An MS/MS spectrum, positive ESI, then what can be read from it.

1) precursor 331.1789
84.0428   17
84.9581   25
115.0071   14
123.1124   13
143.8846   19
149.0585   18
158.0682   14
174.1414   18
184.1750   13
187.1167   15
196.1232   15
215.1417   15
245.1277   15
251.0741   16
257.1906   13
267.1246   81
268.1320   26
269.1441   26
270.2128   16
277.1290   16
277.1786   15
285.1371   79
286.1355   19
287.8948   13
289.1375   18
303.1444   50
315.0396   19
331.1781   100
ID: Neutral losses: C2H6O to 285.1371. Candidate ion formulas, none certain: C15H28N2O4P+, score 0.09. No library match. Retention 5.2 min.

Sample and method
Species named by the depositors: Homo sapiens
Acquired on: maXis
Method: UPLC-Q-TOF maXis positive mode
Material: personal beauty product
Title: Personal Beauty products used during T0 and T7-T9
